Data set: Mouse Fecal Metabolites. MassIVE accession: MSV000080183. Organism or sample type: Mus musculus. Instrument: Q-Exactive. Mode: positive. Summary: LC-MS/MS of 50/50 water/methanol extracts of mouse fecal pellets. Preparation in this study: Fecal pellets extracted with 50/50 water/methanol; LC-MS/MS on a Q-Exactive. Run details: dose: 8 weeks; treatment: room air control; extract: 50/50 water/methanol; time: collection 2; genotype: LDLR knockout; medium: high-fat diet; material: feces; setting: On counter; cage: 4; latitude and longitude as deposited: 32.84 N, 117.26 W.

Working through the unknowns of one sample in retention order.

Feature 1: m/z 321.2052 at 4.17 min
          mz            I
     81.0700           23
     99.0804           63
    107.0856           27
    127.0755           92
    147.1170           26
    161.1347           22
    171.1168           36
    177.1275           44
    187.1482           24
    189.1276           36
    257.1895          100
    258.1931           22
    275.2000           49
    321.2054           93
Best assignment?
C19H29O4+; most likely C19H28O4 as [M+H]+. No structure assigned. Estimated probability 0.72.
Peak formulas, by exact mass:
81.0700 C6H9+
99.0804 C6H11O+
107.0856 C8H11+
127.0755 C7H11O2+
147.1170 C11H15+
171.1168 C13H15+
177.1275 C12H17O+
187.1482 C14H19+
189.1276 C13H17O+
257.1895 C18H25O+ loss of CH2O2 + H2O
275.2000 C18H27O2+ loss of CH2O2
321.2054 C19H29O4+ (precursor)

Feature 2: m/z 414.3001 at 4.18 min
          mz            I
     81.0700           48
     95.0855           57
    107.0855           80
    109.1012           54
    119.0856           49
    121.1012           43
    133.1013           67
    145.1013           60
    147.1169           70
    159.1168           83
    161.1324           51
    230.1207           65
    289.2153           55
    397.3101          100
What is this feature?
The ion is C26H40NO3+. Class: Steroids and steroid derivatives. A better scan would help confirm this. Estimated probability 0.98.
Peak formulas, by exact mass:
81.0700 C6H9+
95.0855 C7H11+
107.0855 C8H11+
109.1012 C8H13+
119.0856 C9H11+
121.1012 C9H13+
133.1013 C10H13+
145.1013 C11H13+
147.1169 C11H15+
159.1168 C12H15+
161.1324 C12H17+
289.2153 C19H29O2+

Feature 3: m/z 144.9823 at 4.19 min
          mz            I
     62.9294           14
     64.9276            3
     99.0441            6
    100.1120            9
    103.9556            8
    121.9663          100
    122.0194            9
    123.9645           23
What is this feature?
Likely inorganic or metal-containing ion. Estimated probability 0.80.
